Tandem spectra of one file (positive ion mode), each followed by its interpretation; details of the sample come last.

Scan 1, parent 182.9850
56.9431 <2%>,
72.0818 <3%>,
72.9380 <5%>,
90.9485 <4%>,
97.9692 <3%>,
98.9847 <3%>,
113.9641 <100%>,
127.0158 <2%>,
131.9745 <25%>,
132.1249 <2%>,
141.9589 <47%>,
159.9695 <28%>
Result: Likely inorganic or metal-containing ion. Confidence 0.80. RT 0.0 min.

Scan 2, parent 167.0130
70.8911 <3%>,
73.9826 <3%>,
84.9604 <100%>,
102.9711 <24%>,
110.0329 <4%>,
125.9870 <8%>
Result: Likely inorganic or metal-containing ion. Confidence 0.80. RT 0.6 min.

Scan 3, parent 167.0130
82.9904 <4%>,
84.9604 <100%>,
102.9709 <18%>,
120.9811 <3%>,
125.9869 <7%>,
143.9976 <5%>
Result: Likely inorganic or metal-containing ion. Confidence 0.80. RT 0.4 min.

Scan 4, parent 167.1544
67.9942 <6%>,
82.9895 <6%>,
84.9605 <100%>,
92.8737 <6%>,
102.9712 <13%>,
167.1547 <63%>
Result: Tentative composition C10H19N2+. Some main peaks are unassigned, so the spectrum may be mixed. RT 0.8 min.

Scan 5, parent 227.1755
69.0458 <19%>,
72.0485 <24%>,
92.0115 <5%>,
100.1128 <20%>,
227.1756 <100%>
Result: Tentative composition C12H23N2O2+. Confidence 0.64. RT 1.1 min.
Fragment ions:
  69.0458 C3H5N2+
  100.1128 C6H14N+
  227.1756 C12H23N2O2+ precursor

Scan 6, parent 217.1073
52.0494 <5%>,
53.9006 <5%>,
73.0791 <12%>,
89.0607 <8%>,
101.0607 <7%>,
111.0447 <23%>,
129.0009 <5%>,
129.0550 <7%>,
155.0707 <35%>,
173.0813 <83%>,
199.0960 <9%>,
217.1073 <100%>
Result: Tentatively Lactone G (AA-DEG), O=C1CCCCC(=O)OCCOCCO1 (C10H16O5, [M+H]+). This scan alone may not settle the call. Confidence 0.58. RT 0.4 min.
Fragment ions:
  89.0607 C4H9O2+
  101.0607 C5H9O2+
  111.0447 C6H7O2+
  129.0550 C6H9O3+ loss of C4H8O2
  155.0707 C8H11O3+ loss of C2H6O2
  173.0813 C8H13O4+ loss of C2H4O
  199.0960 C10H15O4+ loss of H2O
  217.1073 C10H17O5+ precursor
Structure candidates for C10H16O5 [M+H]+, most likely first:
  Lactone G (AA-DEG), O=C1CCCCC(=O)OCCOCCO1 (58%)
  something else (42%)

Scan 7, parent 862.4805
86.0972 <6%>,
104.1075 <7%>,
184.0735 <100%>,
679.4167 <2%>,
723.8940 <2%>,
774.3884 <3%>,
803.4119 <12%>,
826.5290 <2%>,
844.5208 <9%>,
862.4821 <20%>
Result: Small ions: 104.1075 C5H14NO+, 86.0972 C5H12N+. RT 2.0 min.

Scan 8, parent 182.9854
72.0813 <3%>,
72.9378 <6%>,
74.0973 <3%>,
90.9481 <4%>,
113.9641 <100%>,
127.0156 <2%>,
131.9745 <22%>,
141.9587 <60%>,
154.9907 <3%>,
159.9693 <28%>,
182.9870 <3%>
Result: Likely inorganic or metal-containing ion. Confidence 0.80. RT 0.4 min.

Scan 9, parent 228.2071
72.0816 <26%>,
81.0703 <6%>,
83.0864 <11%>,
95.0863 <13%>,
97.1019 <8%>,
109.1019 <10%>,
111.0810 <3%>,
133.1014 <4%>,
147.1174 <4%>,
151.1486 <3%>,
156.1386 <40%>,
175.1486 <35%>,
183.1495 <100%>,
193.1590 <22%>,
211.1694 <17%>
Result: Tentative composition C12H26N3O+. This scan alone may not settle the call. Confidence 0.90. RT 1.6 min.
Fragment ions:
  72.0816 C4H10N+
  81.0703 C6H9+
  83.0864 C6H11+
  95.0863 C7H11+
  97.1019 C7H13+
  109.1019 C8H13+
  156.1386 C9H18NO+ loss of C3H8N2
  183.1495 C10H19N2O+ loss of C2H7N

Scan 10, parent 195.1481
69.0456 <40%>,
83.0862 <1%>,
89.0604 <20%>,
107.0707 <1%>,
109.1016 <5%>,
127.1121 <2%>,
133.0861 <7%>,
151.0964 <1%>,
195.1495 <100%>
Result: Small ions: 127.1121 C8H15O+, 109.1016 C8H13+. RT 1.1 min.

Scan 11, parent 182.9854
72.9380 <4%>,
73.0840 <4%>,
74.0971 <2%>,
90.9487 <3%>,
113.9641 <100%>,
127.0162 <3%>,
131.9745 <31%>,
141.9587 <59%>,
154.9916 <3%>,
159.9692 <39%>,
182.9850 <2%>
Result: Likely inorganic or metal-containing ion. Confidence 0.80. RT 1.1 min.

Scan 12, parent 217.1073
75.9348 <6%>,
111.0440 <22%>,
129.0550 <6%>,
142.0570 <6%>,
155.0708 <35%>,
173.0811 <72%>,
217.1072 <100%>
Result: Tentatively Lactone G (AA-DEG), O=C1CCCCC(=O)OCCOCCO1 (C10H16O5, [M+H]+). This scan alone may not settle the call. Confidence 0.57. RT 1.1 min.
Fragment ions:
  111.0440 C6H7O2+
  129.0550 C6H9O3+ loss of C4H8O2
  155.0708 C8H11O3+ loss of C2H6O2
  173.0811 C8H13O4+ loss of C2H4O
  217.1072 C10H17O5+ precursor
Structure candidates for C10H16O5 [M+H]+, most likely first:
  Lactone G (AA-DEG), O=C1CCCCC(=O)OCCOCCO1 (57%)
  something else (43%)

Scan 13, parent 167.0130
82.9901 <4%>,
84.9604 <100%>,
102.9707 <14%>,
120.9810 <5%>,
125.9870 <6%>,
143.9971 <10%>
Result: Likely inorganic or metal-containing ion. Confidence 0.80. RT 0.0 min.

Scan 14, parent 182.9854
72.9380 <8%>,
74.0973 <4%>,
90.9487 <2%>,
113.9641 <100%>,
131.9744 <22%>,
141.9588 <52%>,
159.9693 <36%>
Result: Likely inorganic or metal-containing ion. Confidence 0.80. RT 0.7 min.

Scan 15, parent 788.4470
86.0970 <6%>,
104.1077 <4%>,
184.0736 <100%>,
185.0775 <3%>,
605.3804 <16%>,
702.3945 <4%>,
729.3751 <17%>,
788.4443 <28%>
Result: Precursor loses C3H9N to 729.3751. Small ions: 86.0970 C5H12N+. RT 1.6 min.

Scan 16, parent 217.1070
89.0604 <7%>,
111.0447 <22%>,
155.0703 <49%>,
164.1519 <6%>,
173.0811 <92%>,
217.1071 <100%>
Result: Tentatively Lactone G (AA-DEG), O=C1CCCCC(=O)OCCOCCO1 (C10H16O5, [M+H]+). This scan alone may not settle the call. Confidence 0.58. RT 1.7 min.
Fragment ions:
  89.0604 C4H9O2+
  111.0447 C6H7O2+
  155.0703 C8H11O3+ loss of C2H6O2
  173.0811 C8H13O4+ loss of C2H4O
  217.1071 C10H17O5+ precursor
Structure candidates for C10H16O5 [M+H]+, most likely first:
  Lactone G (AA-DEG), O=C1CCCCC(=O)OCCOCCO1 (58%)
  something else (42%)

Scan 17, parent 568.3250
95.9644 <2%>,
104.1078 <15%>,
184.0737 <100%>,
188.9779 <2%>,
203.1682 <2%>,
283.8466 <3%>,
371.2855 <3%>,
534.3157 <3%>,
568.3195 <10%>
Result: Ion C26H51NO10P+, likely [M+H]+ of C26H50NO10P; structure open. Class: Glycerophospholipids. Confidence 0.77. RT 1.8 min.
Fragment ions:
  104.1078 C5H14NO+
  568.3195 C26H51NO10P+ precursor
Structure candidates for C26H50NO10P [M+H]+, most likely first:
  CCCCCC(C=CC=CCCCCCCCC(=O)OC(COO)COP(=O)([O-])OCC[N+](C)(C)C)OO (in silico) (4%)
  CCCCCC=CC=CC(CCCCCCCC(=O)OC(COO)COP(=O)([O-])OCC[N+](C)(C)C)OO (in silico) (4%)
  CCCCCC(C=CC=CCCCCCCCC(=O)OCC(COP(=O)([O-])OCC[N+](C)(C)C)OO)OO (in silico) (3%)
  something else (89%)

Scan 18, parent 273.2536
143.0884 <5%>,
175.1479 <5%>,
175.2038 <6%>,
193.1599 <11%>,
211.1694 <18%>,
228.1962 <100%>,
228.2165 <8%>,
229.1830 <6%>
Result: Tentative composition C15H33N2O2+. Confidence 0.70. RT 1.8 min.
Fragment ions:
  228.1962 C13H26NO2+ loss of C2H7N

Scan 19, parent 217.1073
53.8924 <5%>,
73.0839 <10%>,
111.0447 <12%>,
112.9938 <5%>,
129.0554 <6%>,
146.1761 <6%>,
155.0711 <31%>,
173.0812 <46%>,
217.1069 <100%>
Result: Tentatively Lactone G (AA-DEG), O=C1CCCCC(=O)OCCOCCO1 (C10H16O5, [M+H]+). This scan alone may not settle the call. Confidence 0.58. RT 0.7 min.
Fragment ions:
  111.0447 C6H7O2+
  129.0554 C6H9O3+ loss of C4H8O2
  155.0711 C8H11O3+ loss of C2H6O2
  173.0812 C8H13O4+ loss of C2H4O
  217.1069 C10H17O5+ precursor
Structure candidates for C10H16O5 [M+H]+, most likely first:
  Lactone G (AA-DEG), O=C1CCCCC(=O)OCCOCCO1 (58%)
  something else (42%)

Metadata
Acquired on: Q Exactive
Material: lipid standard mix
Run type: standard
Title: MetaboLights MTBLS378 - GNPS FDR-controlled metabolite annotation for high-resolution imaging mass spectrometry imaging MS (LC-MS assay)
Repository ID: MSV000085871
